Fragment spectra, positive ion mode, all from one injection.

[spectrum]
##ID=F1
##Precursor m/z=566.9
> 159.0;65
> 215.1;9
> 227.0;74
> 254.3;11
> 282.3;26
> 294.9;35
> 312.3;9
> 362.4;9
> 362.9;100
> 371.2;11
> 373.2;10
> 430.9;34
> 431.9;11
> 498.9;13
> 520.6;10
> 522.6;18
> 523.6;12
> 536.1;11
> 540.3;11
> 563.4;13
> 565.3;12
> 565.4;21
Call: Reads as inorganic or metal-containing ion. This scan alone may not settle the call. (p = 0.53). RT = 748 s

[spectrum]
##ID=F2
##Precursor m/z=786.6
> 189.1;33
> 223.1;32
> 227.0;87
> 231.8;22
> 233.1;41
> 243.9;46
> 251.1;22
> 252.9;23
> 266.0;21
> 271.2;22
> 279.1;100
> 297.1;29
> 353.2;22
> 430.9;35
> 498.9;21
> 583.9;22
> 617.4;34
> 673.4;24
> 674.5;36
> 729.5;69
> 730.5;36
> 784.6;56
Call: Tentative composition C44H85NO8P+. This scan alone may not settle the call. RT = 672 s

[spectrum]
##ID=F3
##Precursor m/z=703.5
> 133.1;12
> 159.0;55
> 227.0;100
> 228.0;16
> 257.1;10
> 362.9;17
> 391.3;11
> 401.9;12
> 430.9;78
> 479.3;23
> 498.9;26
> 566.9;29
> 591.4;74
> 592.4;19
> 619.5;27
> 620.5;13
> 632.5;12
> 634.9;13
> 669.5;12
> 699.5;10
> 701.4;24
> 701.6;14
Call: Tentative composition C39H76O8P+. This scan alone may not settle the call. RT = 685 s

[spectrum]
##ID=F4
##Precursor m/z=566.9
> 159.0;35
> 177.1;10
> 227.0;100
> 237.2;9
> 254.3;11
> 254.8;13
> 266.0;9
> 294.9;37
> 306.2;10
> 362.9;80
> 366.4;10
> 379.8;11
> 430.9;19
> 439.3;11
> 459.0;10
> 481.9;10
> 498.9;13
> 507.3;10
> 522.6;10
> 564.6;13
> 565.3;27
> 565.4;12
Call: Reads as inorganic or metal-containing ion. This scan alone may not settle the call. (p = 0.67). RT = 717 s

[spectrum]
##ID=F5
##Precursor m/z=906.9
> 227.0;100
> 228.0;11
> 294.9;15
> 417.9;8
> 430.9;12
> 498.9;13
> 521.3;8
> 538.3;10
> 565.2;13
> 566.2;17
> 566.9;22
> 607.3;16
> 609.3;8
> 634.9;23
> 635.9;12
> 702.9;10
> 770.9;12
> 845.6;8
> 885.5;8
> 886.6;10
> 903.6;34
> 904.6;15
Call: Tentative composition C57H112NO6+. This scan alone may not settle the call. RT = 734 s

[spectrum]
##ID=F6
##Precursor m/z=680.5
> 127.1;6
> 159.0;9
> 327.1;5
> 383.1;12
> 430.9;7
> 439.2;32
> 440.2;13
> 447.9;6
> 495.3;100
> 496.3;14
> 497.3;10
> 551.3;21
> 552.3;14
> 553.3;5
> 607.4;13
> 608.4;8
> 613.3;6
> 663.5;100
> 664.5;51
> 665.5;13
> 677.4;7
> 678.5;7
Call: Reads as inorganic or metal-containing ion. This scan alone may not settle the call. (p = 0.55). RT = 713 s

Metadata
Species: Cyanobacteria
Mass spectrometer: maXis
Preparation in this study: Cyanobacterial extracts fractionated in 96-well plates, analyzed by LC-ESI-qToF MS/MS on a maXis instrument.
Method: LC-ESI-qToF MS/MS, maXis
Study: Cyanobacteria
